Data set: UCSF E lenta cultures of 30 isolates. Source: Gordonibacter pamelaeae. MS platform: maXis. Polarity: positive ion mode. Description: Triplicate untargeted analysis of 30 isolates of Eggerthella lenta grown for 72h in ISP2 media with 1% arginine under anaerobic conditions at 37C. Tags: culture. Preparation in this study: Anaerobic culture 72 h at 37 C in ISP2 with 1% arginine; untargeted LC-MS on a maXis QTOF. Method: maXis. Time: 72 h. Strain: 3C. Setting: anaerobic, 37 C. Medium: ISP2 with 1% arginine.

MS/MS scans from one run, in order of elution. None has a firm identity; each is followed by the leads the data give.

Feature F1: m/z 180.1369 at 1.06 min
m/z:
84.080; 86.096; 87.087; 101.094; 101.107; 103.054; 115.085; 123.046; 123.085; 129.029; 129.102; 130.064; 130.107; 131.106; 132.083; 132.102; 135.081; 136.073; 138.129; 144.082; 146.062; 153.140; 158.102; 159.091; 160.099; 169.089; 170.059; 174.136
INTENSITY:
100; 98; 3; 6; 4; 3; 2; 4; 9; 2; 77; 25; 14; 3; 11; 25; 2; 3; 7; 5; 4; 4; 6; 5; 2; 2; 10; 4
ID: Fragments with one fitting formula: 86.096 C5H12N+, 84.080 C5H10N+. Commonly read as 86.096 (leucine or isoleucine immonium), 84.080 (lysine or pipecolate immonium), though other structures fit.

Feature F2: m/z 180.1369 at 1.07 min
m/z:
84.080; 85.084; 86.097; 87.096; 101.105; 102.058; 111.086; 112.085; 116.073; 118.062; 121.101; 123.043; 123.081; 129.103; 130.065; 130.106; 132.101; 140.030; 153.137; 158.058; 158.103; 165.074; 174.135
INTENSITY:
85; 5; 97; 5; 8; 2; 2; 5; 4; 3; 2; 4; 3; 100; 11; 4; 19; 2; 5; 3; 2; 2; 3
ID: Fragments with one fitting formula: 86.097 C5H12N+, 84.080 C5H10N+. Commonly read as 86.097 (leucine or isoleucine immonium), 84.080 (lysine or pipecolate immonium), though other structures fit.

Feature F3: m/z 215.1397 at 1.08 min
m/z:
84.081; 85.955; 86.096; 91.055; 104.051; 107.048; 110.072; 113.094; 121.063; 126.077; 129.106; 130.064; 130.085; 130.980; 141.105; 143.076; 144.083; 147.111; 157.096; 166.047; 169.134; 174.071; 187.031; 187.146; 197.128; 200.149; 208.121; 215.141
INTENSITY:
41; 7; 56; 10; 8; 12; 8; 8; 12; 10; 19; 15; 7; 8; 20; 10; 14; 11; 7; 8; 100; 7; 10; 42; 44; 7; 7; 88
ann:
C5H10N+; -; C5H12N+; C7H7+; -; -; -; -; -; -; -; -; -; -; -; -; -; -; -; -; C9H17N2O+; -; -; -; C10H17N2O2+; -; -; C10H19N2O3+ (precursor)
ID: C10H19N2O3+; most likely C10H18N2O3 as [M+H]+. No structure assigned.

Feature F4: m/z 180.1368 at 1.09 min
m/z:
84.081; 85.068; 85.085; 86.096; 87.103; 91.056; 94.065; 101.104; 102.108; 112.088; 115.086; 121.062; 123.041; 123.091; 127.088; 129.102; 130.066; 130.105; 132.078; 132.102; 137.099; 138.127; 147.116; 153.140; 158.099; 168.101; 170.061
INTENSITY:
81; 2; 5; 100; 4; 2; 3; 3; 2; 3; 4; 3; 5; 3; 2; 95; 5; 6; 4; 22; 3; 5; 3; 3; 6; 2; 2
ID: Fragments with one fitting formula: 86.096 C5H12N+, 84.081 C5H10N+. Commonly read as 86.096 (leucine or isoleucine immonium), 84.081 (lysine or pipecolate immonium), though other structures fit.

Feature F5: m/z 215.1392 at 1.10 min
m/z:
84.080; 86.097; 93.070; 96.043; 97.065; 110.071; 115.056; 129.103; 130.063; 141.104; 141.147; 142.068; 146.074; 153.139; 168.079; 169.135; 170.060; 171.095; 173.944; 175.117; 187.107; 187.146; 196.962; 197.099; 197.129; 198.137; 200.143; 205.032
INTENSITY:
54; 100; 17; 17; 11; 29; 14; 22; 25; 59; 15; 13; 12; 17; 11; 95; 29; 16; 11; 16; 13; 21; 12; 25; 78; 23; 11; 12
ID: Precursor loses H2O to 197.129, C2H4 to 187.107, CH2O2 to 169.135, C5H7NO3 to 86.097. Candidate ion formulas, none certain: C10H19N2O3+ (score 0.90, explains 53%). The first would be C10H18N2O3 as [M+H]+. Under C10H19N2O3+: peaks explained: 197.129 C10H17N2O2+, 169.135 C9H17N2O+, 153.139 C9H17N2+, 129.103 C6H13N2O+, 97.065 C6H9O+, 93.070 C7H9+, 86.097 C5H12N+, 84.080 C5H10N+.

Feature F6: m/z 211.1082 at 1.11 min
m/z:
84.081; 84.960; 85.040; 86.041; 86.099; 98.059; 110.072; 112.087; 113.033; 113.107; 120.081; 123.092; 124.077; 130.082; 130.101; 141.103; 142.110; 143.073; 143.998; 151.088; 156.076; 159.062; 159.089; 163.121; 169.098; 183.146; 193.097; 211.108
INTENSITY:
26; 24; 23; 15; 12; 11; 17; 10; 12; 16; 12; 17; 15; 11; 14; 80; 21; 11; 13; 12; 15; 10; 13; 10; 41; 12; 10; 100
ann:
C5H10N+; -; C3H5N2O+; -; -; -; -; -; -; C6H13N2+; C8H10N+; C7H11N2+; C7H10NO+; -; -; C7H13N2O+; -; -; -; C8H11N2O+; -; -; -; -; C8H13N2O2+; -; C10H13N2O2+; C10H15N2O3+ (precursor)
ID: C10H15N2O3+; most likely C10H14N2O3 as [M+H]+. No structure assigned.
Possible structures for C10H14N2O3 [M+H]+ (probability): 1-acetyl-3-(2-methylpropylidene)piperazine-2,5-dione, CC(=O)N1CC(=O)NC(=CC(C)C)C1=O: 9%; CC(=O)C1=C2NCC(O)C(C)C2NC1=O (in silico): 4%; something else: 87%

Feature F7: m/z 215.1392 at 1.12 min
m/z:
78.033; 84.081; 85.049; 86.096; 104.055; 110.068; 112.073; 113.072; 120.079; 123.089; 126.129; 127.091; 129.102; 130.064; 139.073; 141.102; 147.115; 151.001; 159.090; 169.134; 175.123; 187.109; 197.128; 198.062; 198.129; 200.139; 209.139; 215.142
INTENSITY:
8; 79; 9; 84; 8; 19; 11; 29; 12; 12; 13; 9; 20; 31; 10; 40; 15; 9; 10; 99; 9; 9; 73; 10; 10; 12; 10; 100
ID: Precursor loses H2O to 197.128, CH2O2 to 169.134, C5H7NO3 to 86.096. Candidate ion formulas, none certain: C10H19N2O3+ (score 0.95, explains 60%). The first would be C10H18N2O3 as [M+H]+. Under C10H19N2O3+: fragment formulas: 197.128 C10H17N2O2+, 187.109 C8H15N2O3+, 169.134 C9H17N2O+, 141.102 C7H13N2O+, 129.102 C6H13N2O+, 113.072 C5H9N2O+, 86.096 C5H12N+, 84.081 C5H10N+, 78.033 C5H4N+.

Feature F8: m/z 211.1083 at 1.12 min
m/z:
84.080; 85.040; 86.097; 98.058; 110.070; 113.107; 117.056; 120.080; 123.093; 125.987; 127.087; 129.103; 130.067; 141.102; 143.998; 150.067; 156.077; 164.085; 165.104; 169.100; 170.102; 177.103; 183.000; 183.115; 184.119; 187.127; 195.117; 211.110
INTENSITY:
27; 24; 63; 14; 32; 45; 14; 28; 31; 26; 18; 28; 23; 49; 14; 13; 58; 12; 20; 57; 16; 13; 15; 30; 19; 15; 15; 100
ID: Precursor loses CH2O2 to 165.104. Fragments with one fitting formula: 129.103 C6H13N2O+, 123.093 C7H11N2+, 113.107 C6H13N2+, 86.097 C5H12N+, 85.040 C3H5N2O+, 84.080 C5H10N+. Commonly read as 86.097 (leucine or isoleucine immonium), 84.080 (lysine or pipecolate immonium), though other structures fit.

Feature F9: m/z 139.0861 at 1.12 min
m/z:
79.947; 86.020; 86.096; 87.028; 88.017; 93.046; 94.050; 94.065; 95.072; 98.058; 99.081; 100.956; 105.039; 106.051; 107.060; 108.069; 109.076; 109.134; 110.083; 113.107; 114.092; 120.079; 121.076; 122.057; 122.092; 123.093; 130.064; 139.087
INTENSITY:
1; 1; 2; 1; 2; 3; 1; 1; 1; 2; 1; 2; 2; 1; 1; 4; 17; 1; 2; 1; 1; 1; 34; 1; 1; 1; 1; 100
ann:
-; -; -; -; -; C5H5N2+; -; -; -; -; -; -; -; -; -; C6H8N2+•; C6H9N2+; -; -; -; -; -; C7H9N2+; -; -; -; -; C7H11N2O+ (precursor)
ID: C7H11N2O+; most likely C7H10N2O as [M+H]+. No structure assigned. This scan alone may not settle the call.
Possible structures for C7H10N2O [M+H]+ (probability): 2-(3-methylpyrazin-2-yl)ethanol, Cc1nccnc1CCO: 14%; something else: 86%

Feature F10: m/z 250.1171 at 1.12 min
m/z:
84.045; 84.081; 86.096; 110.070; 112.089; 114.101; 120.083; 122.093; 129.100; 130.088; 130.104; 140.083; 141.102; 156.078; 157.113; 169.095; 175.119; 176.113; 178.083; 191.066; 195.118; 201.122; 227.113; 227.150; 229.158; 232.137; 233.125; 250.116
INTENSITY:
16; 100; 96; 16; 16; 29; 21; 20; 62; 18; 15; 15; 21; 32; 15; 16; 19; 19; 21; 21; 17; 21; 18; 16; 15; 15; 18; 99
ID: The ion is C10H17N3NaO3+. This ion alone may not settle the call.

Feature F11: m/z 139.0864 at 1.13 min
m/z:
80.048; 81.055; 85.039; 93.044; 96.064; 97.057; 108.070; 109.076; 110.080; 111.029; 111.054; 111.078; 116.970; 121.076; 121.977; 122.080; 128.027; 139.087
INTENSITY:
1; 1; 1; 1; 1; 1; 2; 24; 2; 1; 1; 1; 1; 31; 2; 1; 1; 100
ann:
-; -; -; C5H5N2+; -; -; -; C6H9N2+; -; -; -; -; -; C7H9N2+; -; -; -; C7H11N2O+ (precursor)
ID: C7H11N2O+; most likely C7H10N2O as [M+H]+. No structure assigned. This scan alone may not settle the call.

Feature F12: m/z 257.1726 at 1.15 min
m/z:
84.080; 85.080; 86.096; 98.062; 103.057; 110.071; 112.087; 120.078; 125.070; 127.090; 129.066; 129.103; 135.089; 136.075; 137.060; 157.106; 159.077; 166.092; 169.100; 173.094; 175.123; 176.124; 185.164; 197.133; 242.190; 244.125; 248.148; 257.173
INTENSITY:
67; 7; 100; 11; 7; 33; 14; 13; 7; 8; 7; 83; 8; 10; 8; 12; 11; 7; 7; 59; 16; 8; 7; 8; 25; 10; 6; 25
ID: Fragments with one fitting formula: 86.096 C5H12N+, 84.080 C5H10N+. Commonly read as 86.096 (leucine or isoleucine immonium), 84.080 (lysine or pipecolate immonium), though other structures fit.

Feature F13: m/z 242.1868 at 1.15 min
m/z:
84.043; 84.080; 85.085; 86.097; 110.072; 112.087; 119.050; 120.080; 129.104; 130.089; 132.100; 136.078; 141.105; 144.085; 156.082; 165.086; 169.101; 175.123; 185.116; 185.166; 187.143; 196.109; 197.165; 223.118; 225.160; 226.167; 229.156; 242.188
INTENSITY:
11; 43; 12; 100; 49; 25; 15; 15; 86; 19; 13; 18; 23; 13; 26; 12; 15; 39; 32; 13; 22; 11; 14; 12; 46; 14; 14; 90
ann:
-; C5H10N+; -; C5H12N+; C5H8N3+; C5H10N3+; C8H7O+; C8H10N+; -; -; -; -; -; -; -; -; -; C11H15N2+; -; -; C9H19N2O2+; -; C11H21N2O+; -; C12H21N2O2+; -; -; C12H24N3O2+ (precursor)
ID: Best ion formula, uncertain: C12H24N3O2+.
Possible structures for C12H25N3O3 [M+H-H2O]+ (probability): H-Lys-Leu-OH, CC(C)CC(NC(=O)C(N)CCCCN)C(=O)O: 14%; something else: 86%

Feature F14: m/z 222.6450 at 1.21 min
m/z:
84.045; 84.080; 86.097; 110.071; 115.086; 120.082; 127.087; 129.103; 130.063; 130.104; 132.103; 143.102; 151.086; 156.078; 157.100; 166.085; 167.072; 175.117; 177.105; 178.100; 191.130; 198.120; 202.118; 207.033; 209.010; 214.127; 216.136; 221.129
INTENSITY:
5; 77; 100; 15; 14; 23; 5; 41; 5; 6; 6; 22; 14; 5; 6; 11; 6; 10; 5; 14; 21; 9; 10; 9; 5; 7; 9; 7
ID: Not annotated.

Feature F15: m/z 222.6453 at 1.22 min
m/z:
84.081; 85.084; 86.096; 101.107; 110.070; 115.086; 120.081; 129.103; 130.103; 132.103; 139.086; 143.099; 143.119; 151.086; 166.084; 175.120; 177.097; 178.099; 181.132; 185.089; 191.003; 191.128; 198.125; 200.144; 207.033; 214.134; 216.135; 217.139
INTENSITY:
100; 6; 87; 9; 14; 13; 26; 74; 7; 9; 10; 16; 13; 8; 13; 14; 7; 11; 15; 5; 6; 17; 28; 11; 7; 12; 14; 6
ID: Unknown.

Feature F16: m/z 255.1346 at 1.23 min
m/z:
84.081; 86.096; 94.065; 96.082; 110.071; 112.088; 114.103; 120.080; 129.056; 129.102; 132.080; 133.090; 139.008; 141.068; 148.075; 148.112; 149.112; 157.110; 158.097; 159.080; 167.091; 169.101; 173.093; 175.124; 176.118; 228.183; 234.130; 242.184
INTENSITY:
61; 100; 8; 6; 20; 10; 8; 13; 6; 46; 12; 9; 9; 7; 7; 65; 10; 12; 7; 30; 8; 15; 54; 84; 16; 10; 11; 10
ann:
C5H10N+; C5H12N+; C6H8N+; C6H10N+; -; -; -; -; C6H9O3+; C6H13N2O+; -; -; -; -; C9H10NO+; C10H14N+; -; -; C11H12N+; -; -; -; C7H13N2O3+; C11H15N2+; -; -; -; -
ID: Best ion formula, uncertain: C12H19N2O4+.

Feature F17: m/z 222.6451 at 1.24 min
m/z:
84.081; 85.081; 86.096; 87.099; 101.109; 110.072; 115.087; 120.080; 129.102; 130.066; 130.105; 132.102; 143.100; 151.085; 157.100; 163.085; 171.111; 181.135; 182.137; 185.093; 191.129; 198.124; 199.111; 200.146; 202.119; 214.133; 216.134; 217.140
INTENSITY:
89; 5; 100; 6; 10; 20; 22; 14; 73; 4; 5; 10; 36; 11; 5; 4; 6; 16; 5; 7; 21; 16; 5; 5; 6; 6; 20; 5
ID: Not annotated.

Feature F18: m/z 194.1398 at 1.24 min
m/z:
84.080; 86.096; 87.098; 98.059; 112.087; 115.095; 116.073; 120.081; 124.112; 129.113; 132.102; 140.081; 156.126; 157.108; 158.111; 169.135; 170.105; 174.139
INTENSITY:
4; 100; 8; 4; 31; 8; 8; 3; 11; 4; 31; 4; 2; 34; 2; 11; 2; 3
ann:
C5H10N+; C5H12N+; -; -; -; -; -; -; -; -; C6H14NO2+; -; -; -; -; -; -; -
ID: Best ion formula, uncertain: C8H20NO4+. This scan alone may not settle the call.

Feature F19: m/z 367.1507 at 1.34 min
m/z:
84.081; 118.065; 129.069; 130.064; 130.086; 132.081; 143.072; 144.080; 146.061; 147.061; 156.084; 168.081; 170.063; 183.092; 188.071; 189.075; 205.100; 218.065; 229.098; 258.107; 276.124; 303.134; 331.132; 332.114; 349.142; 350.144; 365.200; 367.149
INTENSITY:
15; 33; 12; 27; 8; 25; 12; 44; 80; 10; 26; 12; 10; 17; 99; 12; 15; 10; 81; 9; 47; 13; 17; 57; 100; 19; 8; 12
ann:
C5H10N+; C8H8N+; C10H9+; -; C6H12NO2+; C9H10N+; -; C10H10N+; C9H8NO+; -; -; C12H10N+; -; C12H11N2+; C11H10NO2+; -; -; -; C13H13N2O2+; -; C15H18NO4+; C16H19N2O4+; -; C17H18NO6+; C17H21N2O6+; -; -; C17H23N2O7+ (precursor)
ID: [M+H]+ of C17H22N2O7; best candidate, uncertain: 1-beta-D-Glucopyranosyl-L-tryptophan, NC(Cc1cn(C2OC(CO)C(O)C(O)C2O)c2ccccc12)C(=O)O.
Possible structures for C17H22N2O7 [M+H]+ (probability): 1-beta-D-Glucopyranosyl-L-tryptophan, NC(Cc1cn(C2OC(CO)C(O)C(O)C2O)c2ccccc12)C(=O)O: 68%; Tryptophan 2-C-mannoside, NC(Cc1c(C2OC(CO)C(O)C(O)C2O)[nH]c2ccccc12)C(=O)O: 9%; something else: 23%
